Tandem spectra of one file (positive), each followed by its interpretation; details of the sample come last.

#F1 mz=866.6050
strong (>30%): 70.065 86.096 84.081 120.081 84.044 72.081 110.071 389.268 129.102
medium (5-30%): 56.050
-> Small ions: 129.102 C6H13N2O+, 120.081 C8H10N+, 110.071 C5H8N3+, 86.096 C5H12N+, 84.081 C5H10N+, 84.044 C4H6NO+, 72.081 C4H10N+, 70.065 C4H8N+, 56.050 C3H6N+. Retention 5.0 min.

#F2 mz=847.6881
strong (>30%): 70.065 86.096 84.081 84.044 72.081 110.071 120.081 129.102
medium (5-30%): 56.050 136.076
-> Small ions: 136.076 C8H10NO+, 129.102 C6H13N2O+, 120.081 C8H10N+, 110.071 C5H8N3+, 86.096 C5H12N+, 84.081 C5H10N+, 84.044 C4H6NO+, 72.081 C4H10N+, 70.065 C4H8N+, 56.050 C3H6N+. Retention 5.0 min.

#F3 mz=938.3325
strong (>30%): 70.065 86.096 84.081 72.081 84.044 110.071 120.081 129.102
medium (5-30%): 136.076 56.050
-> Small ions: 136.076 C8H10NO+, 129.102 C6H13N2O+, 120.081 C8H10N+, 110.071 C5H8N3+, 86.096 C5H12N+, 84.081 C5H10N+, 84.044 C4H6NO+, 72.081 C4H10N+, 70.065 C4H8N+, 56.050 C3H6N+. Retention 5.0 min.

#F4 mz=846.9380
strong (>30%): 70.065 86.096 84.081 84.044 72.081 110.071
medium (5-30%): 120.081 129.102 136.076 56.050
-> Small ions: 136.076 C8H10NO+, 129.102 C6H13N2O+, 120.081 C8H10N+, 110.071 C5H8N3+, 86.096 C5H12N+, 84.081 C5H10N+, 84.044 C4H6NO+, 72.081 C4H10N+, 70.065 C4H8N+, 56.050 C3H6N+. Retention 5.0 min.

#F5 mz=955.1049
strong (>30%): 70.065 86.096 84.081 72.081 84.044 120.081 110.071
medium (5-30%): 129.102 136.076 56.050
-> Small ions: 136.076 C8H10NO+, 129.102 C6H13N2O+, 120.081 C8H10N+, 110.071 C5H8N3+, 86.096 C5H12N+, 84.081 C5H10N+, 84.044 C4H6NO+, 72.081 C4H10N+, 70.065 C4H8N+, 56.050 C3H6N+. Retention 5.0 min.

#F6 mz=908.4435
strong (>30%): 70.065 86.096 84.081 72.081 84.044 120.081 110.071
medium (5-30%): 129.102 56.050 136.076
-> Small ions: 136.076 C8H10NO+, 129.102 C6H13N2O+, 120.081 C8H10N+, 110.071 C5H8N3+, 86.096 C5H12N+, 84.081 C5H10N+, 84.044 C4H6NO+, 72.081 C4H10N+, 70.065 C4H8N+, 56.050 C3H6N+. Retention 5.0 min.

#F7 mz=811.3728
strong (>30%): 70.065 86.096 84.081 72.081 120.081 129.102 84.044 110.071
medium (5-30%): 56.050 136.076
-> Small ions: 136.076 C8H10NO+, 129.102 C6H13N2O+, 120.081 C8H10N+, 110.071 C5H8N3+, 86.096 C5H12N+, 84.081 C5H10N+, 84.044 C4H6NO+, 72.081 C4H10N+, 70.065 C4H8N+, 56.050 C3H6N+. Retention 5.0 min.

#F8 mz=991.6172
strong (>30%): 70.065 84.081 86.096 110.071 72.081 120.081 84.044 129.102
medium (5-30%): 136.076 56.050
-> Small ions: 136.076 C8H10NO+, 129.102 C6H13N2O+, 120.081 C8H10N+, 110.071 C5H8N3+, 86.096 C5H12N+, 84.081 C5H10N+, 84.044 C4H6NO+, 72.081 C4H10N+, 70.065 C4H8N+, 56.050 C3H6N+. Retention 5.0 min.

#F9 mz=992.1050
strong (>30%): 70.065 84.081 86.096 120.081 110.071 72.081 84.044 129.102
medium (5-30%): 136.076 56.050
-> Small ions: 136.076 C8H10NO+, 129.102 C6H13N2O+, 120.081 C8H10N+, 110.071 C5H8N3+, 86.096 C5H12N+, 84.081 C5H10N+, 84.044 C4H6NO+, 72.081 C4H10N+, 70.065 C4H8N+, 56.050 C3H6N+. Retention 5.1 min.

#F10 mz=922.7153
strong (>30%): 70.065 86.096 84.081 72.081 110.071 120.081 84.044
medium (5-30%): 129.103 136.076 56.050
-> Small ions: 136.076 C8H10NO+, 129.103 C6H13N2O+, 120.081 C8H10N+, 110.071 C5H8N3+, 86.096 C5H12N+, 84.081 C5H10N+, 84.044 C4H6NO+, 72.081 C4H10N+, 70.065 C4H8N+, 56.050 C3H6N+. Retention 5.1 min.

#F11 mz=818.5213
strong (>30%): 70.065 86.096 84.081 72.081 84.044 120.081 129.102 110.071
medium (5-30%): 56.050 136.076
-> Small ions: 136.076 C8H10NO+, 129.102 C6H13N2O+, 120.081 C8H10N+, 110.071 C5H8N3+, 86.096 C5H12N+, 84.081 C5H10N+, 84.044 C4H6NO+, 72.081 C4H10N+, 70.065 C4H8N+, 56.050 C3H6N+. Retention 5.1 min.

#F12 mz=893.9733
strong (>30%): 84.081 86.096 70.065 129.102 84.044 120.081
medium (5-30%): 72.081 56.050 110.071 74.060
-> Small ions: 129.102 C6H13N2O+, 120.081 C8H10N+, 110.071 C5H8N3+, 86.096 C5H12N+, 84.081 C5H10N+, 84.044 C4H6NO+, 74.060 C3H8NO+, 72.081 C4H10N+, 70.065 C4H8N+, 56.050 C3H6N+. Retention 5.1 min.

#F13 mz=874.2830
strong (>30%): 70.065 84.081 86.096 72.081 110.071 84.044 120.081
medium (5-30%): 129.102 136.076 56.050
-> Small ions: 136.076 C8H10NO+, 129.102 C6H13N2O+, 120.081 C8H10N+, 110.071 C5H8N3+, 86.096 C5H12N+, 84.081 C5H10N+, 84.044 C4H6NO+, 72.081 C4H10N+, 70.065 C4H8N+, 56.050 C3H6N+. Retention 5.1 min.

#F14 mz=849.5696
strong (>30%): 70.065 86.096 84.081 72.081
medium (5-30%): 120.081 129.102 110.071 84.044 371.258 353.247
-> Small ions: 129.102 C6H13N2O+, 120.081 C8H10N+, 110.071 C5H8N3+, 86.096 C5H12N+, 84.081 C5H10N+, 84.044 C4H6NO+, 72.081 C4H10N+, 70.065 C4H8N+. Retention 5.1 min.

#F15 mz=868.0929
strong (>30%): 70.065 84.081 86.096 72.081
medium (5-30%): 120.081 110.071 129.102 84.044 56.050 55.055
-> Small ions: 129.102 C6H13N2O+, 120.081 C8H10N+, 110.071 C5H8N3+, 86.096 C5H12N+, 84.081 C5H10N+, 84.044 C4H6NO+, 72.081 C4H10N+, 70.065 C4H8N+, 56.050 C3H6N+, 55.055 C4H7+. Retention 5.1 min.

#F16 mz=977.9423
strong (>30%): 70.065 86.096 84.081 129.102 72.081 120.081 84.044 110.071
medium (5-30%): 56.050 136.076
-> Small ions: 136.076 C8H10NO+, 129.102 C6H13N2O+, 120.081 C8H10N+, 110.071 C5H8N3+, 86.096 C5H12N+, 84.081 C5H10N+, 84.044 C4H6NO+, 72.081 C4H10N+, 70.065 C4H8N+, 56.050 C3H6N+. Retention 5.1 min.

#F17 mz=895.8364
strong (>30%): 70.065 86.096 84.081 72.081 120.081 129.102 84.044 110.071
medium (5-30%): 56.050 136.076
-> Small ions: 136.076 C8H10NO+, 129.102 C6H13N2O+, 120.081 C8H10N+, 110.071 C5H8N3+, 86.096 C5H12N+, 84.081 C5H10N+, 84.044 C4H6NO+, 72.081 C4H10N+, 70.065 C4H8N+, 56.050 C3H6N+. Retention 5.1 min.

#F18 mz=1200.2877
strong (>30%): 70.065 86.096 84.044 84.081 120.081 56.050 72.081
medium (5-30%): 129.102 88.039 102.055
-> Small ions: 129.102 C6H13N2O+, 120.081 C8H10N+, 102.055 C4H8NO2+, 88.039 C3H6NO2+, 86.096 C5H12N+, 84.081 C5H10N+, 84.044 C4H6NO+, 72.081 C4H10N+, 70.065 C4H8N+, 56.050 C3H6N+. Retention 5.1 min.

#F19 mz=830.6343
strong (>30%): 70.065 86.096 84.081 72.081
medium (5-30%): 120.081 110.071 84.044 129.102 56.050 55.055 [C4H7+]
-> Tentative composition C46H88NO11+. The call may need more than this one scan. Retention 5.1 min.

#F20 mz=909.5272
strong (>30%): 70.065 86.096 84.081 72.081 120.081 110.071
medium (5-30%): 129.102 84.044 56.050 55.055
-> Small ions: 129.102 C6H13N2O+, 120.081 C8H10N+, 110.071 C5H8N3+, 86.096 C5H12N+, 84.081 C5H10N+, 84.044 C4H6NO+, 72.081 C4H10N+, 70.065 C4H8N+, 56.050 C3H6N+, 55.055 C4H7+. Retention 5.1 min.

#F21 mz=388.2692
strong (>30%): 101.060 [C5H9O2+] 111.044 [C6H7O2+] 353.232 [C20H33O5+] 317.211 [C20H29O3+] 55.055 [C4H7+] 83.049 [C5H7O+] 335.222 [C20H31O4+] 129.055 [C6H9O3+] 181.086 [C10H13O3+]
medium (5-30%): 189.164 [C14H21+]
-> [M+NH4]+ of C20H34O6; best candidate, uncertain: 6-keto-PGF1a, CCCCCC(O)C=CC1C(O)CC(O)C1CC(=O)CCCCC(=O)O. Likely class: Fatty Acyls. Retention 5.1 min.
Candidates for C20H34O6 [M+NH4]+, with the chance of each: 6-keto-PGF1a, CCCCCC(O)C=CC1C(O)CC(O)C1CC(=O)CCCCC(=O)O (61%); CCCCCC(O)C=CC1C(O)CC2OC(C(O)CCCC(=O)O)CC21 (5%); CCCCCC=CCC(O)C=CC(O)C1CC(O)C(CCCC(=O)O)O1 (4%); none of these (30%)

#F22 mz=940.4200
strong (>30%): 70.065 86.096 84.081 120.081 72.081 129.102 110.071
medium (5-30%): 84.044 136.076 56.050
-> Small ions: 136.076 C8H10NO+, 129.102 C6H13N2O+, 120.081 C8H10N+, 110.071 C5H8N3+, 86.096 C5H12N+, 84.081 C5H10N+, 84.044 C4H6NO+, 72.081 C4H10N+, 70.065 C4H8N+, 56.050 C3H6N+. Retention 5.1 min.

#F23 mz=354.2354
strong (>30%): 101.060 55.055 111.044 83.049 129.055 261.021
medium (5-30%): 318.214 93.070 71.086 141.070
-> The ion is C20H33O5+. What was isolated is the M+1 isotope of that ion. Retention 5.1 min.

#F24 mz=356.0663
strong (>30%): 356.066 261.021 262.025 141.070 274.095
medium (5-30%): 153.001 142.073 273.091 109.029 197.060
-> Reads as calcium adduct ion (CaC10H21N2O7Cl+). Retention 5.1 min.

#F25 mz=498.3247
strong (>30%): 462.304 [C27H44NO3S+] 108.048 [C3H10NOS+] 398.305 [C26H40NO2+] 444.292 [C27H42NO2S+] 98.060 [C5H8NO+]
medium (5-30%): 434.325 380.293 [C23H40O4+•] 416.315 [C26H42NO3+] 498.326 [C27H48NO5S+ precursor] 337.254
-> [M+H]+ of C27H47NO5S; best candidate, uncertain: CC(CCC(=O)NCCS(C)=O)C1CCC2C3C(O)CC4CC(O)CCC4(C)C3CC(O)C12C. Likely class: Steroids and steroid derivatives. Retention 5.1 min.
Candidates for C27H47NO5S [M+H]+, with the chance of each: CC(CCC(=O)NCCS(C)=O)C1CCC2C3C(O)CC4CC(O)CCC4(C)C3CC(O)C12C (56%); none of these (44%)

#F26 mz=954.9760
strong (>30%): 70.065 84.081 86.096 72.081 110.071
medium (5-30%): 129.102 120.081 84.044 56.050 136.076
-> Small ions: 136.076 C8H10NO+, 129.102 C6H13N2O+, 120.081 C8H10N+, 110.071 C5H8N3+, 86.096 C5H12N+, 84.081 C5H10N+, 84.044 C4H6NO+, 72.081 C4H10N+, 70.065 C4H8N+, 56.050 C3H6N+. Retention 5.1 min.

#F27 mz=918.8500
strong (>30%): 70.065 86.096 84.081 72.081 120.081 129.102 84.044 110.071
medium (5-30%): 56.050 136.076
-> Small ions: 136.076 C8H10NO+, 129.102 C6H13N2O+, 120.081 C8H10N+, 110.071 C5H8N3+, 86.096 C5H12N+, 84.081 C5H10N+, 84.044 C4H6NO+, 72.081 C4H10N+, 70.065 C4H8N+, 56.050 C3H6N+. Retention 5.1 min.

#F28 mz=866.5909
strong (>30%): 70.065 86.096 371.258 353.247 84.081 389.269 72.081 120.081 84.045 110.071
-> Small ions: 120.081 C8H10N+, 110.071 C5H8N3+, 86.096 C5H12N+, 84.081 C5H10N+, 84.045 C4H6NO+, 72.081 C4H10N+, 70.065 C4H8N+. Retention 5.1 min.

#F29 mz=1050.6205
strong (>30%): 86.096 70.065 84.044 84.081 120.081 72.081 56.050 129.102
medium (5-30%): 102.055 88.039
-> Small ions: 129.102 C6H13N2O+, 120.081 C8H10N+, 102.055 C4H8NO2+, 88.039 C3H6NO2+, 86.096 C5H12N+, 84.081 C5H10N+, 84.044 C4H6NO+, 72.081 C4H10N+, 70.065 C4H8N+, 56.050 C3H6N+. Retention 5.2 min.

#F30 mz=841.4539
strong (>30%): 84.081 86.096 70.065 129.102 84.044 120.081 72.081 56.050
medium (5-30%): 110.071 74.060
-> Small ions: 129.102 C6H13N2O+, 120.081 C8H10N+, 110.071 C5H8N3+, 86.096 C5H12N+, 84.081 C5H10N+, 84.044 C4H6NO+, 74.060 C3H8NO+, 72.081 C4H10N+, 70.065 C4H8N+, 56.050 C3H6N+. Retention 5.2 min.

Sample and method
Source: Mus musculus
Mass spectrometer: Q Exactive
Extract: 70% methanol
Material: ileum
Study: BAAT knockout mouse metabolome
